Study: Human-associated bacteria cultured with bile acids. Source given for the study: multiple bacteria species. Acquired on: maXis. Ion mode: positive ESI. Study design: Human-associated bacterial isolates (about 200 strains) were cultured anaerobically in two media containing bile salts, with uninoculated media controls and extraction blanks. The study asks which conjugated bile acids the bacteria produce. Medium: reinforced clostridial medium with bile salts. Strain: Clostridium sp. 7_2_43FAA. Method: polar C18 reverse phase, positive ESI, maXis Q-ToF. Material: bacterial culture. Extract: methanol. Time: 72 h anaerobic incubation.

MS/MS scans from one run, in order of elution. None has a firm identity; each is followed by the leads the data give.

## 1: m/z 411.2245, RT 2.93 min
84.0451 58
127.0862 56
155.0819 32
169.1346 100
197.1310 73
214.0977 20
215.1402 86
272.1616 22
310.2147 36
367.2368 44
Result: Tentative composition C19H31N4O6+. A better scan would help confirm this. Estimated probability 0.77.
Peak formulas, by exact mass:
- m/z 367.2368 C18H31N4O4+
- m/z 310.2147 C16H28N3O3+
- m/z 272.1616 C12H22N3O4+
- m/z 215.1402 C10H19N2O3+
- m/z 214.0977 C9H14N2O4+•
- m/z 197.1310 C10H17N2O2+
- m/z 169.1346 C9H17N2O+
- m/z 155.0819 C7H11N2O2+
- m/z 84.0451 C4H6NO+

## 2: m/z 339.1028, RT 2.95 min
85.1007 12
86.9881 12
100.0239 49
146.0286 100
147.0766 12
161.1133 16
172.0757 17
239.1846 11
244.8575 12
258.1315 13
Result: Tentative composition C15H19N2O5S+. A better scan would help confirm this.

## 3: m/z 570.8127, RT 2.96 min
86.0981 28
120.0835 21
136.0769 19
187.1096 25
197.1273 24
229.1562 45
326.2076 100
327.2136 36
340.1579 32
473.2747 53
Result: Small ions: 136.0769 C8H10NO+.

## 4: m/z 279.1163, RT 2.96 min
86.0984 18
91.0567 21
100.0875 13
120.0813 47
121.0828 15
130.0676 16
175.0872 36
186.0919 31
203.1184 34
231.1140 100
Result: Tentative composition C14H19N2O2S+. Estimated probability 0.62.
Peak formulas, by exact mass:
- m/z 231.1140 C13H15N2O2+
- m/z 203.1184 C12H15N2O+
- m/z 186.0919 C12H12NO+
- m/z 175.0872 C10H11N2O+
- m/z 120.0813 C8H10N+

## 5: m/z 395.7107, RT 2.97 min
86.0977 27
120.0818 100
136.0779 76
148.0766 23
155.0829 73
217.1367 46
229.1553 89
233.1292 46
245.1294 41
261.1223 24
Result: Small ions: 120.0818 C8H10N+, 86.0977 C5H12N+.

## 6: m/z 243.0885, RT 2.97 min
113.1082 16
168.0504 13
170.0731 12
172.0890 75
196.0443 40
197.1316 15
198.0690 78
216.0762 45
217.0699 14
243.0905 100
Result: Tentative composition C12H11N4O2+.

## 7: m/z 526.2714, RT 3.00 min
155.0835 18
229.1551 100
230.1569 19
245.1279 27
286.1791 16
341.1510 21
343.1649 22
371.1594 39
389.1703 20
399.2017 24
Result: Not annotated.

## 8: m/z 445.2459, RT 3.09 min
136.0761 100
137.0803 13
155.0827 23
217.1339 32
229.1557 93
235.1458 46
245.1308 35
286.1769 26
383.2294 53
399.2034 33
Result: No confident match or formula.

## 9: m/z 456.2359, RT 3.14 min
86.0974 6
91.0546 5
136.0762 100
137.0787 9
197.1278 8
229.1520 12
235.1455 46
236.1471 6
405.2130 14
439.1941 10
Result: Small ions: 91.0546 C7H7+, 86.0974 C5H12N+.

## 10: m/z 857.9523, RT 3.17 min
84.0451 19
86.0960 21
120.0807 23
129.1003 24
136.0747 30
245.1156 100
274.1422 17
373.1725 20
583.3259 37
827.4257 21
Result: Small ions: 84.0451 C4H6NO+.

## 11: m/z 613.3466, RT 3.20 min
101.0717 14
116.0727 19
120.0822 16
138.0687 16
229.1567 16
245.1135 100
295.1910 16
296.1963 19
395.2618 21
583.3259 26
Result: Small ions: 120.0822 C8H10N+, 101.0717 C4H9N2O+.

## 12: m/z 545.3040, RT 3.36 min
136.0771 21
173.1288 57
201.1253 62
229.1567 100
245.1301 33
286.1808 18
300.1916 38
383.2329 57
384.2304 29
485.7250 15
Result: Small ions: 136.0771 C8H10NO+. Formula candidates: C30H45N2O5S+ (score 0.14, explains 85%).

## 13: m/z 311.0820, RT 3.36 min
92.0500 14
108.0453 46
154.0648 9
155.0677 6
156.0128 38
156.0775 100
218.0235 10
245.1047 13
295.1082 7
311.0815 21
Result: [M+H]+ of C12H14N4O4S, probably Sulfadimethoxine, COc1cc(NS(=O)(=O)c2ccc(N)cc2)nc(OC)n1. Class: Benzene and substituted derivatives. Estimated probability 0.78.
Peak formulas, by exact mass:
- m/z 311.0815 C12H15N4O4S+ precursor
- m/z 245.1047 C12H13N4O2+
- m/z 218.0235 C6H8N3O4S+
- m/z 156.0775 C6H10N3O2+
- m/z 156.0128 C6H6NO2S+
- m/z 108.0453 C6H6NO+
- m/z 92.0500 C6H6N+
Chance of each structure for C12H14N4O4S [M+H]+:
- Sulfadimethoxine, COc1cc(NS(=O)(=O)c2ccc(N)cc2)nc(OC)n1 0.78
- sulphamoprine, COc1cc(OC)nc(NS(=O)(=O)c2ccc(N)cc2)n1 0.09
- Sulfadoxine, COc1ncnc(NS(=O)(=O)c2ccc(N)cc2)c1OC 0.05
- not listed 0.08

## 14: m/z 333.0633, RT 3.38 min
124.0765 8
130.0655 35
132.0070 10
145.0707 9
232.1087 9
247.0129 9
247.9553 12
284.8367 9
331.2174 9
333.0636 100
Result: Tentative composition C12H14N4NaO4S+. This ion alone may not settle the call.

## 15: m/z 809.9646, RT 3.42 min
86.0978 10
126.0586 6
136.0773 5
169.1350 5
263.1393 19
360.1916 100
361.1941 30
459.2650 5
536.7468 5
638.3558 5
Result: Small ions: 136.0773 C8H10NO+, 86.0978 C5H12N+.

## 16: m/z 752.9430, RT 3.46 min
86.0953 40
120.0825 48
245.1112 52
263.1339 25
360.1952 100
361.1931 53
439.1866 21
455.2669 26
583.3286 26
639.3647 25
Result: Small ions: 120.0825 C8H10N+.

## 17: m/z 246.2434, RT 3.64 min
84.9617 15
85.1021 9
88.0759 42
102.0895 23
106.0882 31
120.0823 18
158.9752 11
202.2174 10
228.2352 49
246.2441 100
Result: Ion formula C14H32NO2+; adduct and structure open.

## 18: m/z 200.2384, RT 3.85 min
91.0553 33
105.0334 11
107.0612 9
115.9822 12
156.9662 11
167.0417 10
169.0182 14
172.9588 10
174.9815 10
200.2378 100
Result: Ion formula C13H30N+; adduct and structure open. A better scan would help confirm this.

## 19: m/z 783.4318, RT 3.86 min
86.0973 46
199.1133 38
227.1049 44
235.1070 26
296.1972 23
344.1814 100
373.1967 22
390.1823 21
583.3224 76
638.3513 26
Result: Small ions: 86.0973 C5H12N+.

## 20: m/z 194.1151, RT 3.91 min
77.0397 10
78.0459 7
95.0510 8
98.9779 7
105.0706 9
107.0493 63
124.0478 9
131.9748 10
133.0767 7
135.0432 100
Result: Neutral losses: C3H9N to 135.0432. Small ions: 133.0767 C8H9N2+.

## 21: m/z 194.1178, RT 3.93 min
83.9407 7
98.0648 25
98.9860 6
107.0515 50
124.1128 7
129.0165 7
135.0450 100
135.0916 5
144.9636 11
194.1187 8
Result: Ion formula C11H16NO2+; adduct and structure open. A better scan would help confirm this. Estimated probability 0.97.
Peak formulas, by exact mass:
- m/z 194.1187 C11H16NO2+ precursor
- m/z 135.0450 C8H7O2+
- m/z 124.1128 C8H14N+

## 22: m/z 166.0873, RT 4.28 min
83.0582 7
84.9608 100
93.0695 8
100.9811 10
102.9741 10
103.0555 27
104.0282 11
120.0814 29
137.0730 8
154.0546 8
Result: Ion formula C9H12NO2+; adduct and structure open. Much of the strong signal is not assigned to this ion.

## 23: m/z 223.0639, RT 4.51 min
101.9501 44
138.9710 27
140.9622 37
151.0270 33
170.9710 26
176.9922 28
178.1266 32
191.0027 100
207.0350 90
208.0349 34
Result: Tentative composition C9H19S3+. A better scan would help confirm this. Much of the strong signal is not assigned to this ion.

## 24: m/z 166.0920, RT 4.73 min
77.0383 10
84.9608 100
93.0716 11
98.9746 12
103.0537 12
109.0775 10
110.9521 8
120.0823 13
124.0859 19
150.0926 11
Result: No confident match or formula.

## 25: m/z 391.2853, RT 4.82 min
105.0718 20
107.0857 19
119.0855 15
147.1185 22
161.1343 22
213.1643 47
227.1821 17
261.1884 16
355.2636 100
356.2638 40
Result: Ion formula C24H39O4+; adduct and structure open. Class: Steroids and steroid derivatives. Estimated probability 1.00.
Peak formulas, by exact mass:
- m/z 261.1884 C17H25O2+
- m/z 227.1821 C17H23+
- m/z 213.1643 C16H21+
- m/z 161.1343 C12H17+
- m/z 147.1185 C11H15+
- m/z 119.0855 C9H11+
- m/z 107.0857 C8H11+

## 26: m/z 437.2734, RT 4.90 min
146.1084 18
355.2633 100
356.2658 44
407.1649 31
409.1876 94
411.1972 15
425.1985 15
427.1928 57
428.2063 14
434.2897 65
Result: Tentative composition C25H41O4S+. A better scan would help confirm this. Much of the strong signal is not assigned to this ion.

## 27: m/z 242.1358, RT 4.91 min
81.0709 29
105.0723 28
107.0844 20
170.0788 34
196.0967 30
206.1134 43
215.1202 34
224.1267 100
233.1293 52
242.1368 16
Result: Neutral losses: H2O to 224.1267.

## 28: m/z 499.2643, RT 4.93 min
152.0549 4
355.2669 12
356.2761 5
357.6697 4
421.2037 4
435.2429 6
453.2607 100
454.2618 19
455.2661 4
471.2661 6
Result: Tentative composition C27H40NaO7+. A better scan would help confirm this.

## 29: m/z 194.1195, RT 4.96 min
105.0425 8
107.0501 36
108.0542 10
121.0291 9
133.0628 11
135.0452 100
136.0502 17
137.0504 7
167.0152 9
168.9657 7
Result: Small ions: 107.0501 C7H7O+.

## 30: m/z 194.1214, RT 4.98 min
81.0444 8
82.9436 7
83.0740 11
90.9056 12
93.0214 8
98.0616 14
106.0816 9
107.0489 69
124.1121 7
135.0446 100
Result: Unassigned.

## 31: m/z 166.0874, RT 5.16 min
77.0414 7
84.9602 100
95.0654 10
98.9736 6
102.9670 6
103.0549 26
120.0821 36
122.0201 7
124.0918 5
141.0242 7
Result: Tentative composition C9H12NO2+. A better scan would help confirm this. Much of the strong signal is not assigned to this ion.

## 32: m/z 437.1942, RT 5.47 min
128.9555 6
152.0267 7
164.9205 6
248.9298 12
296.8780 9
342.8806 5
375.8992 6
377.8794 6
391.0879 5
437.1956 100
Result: Tentative composition C24H30NaO6+. A better scan would help confirm this.

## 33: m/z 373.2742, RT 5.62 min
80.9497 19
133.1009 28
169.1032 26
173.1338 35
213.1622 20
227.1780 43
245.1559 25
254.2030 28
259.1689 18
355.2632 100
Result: Ion formula C24H37O3+; adduct and structure open.

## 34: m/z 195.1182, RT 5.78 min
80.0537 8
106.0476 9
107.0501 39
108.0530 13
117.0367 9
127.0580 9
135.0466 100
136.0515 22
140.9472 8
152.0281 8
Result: Tentative composition C15H15+. May be an in-source fragment. Much of the strong signal is not assigned to this ion.
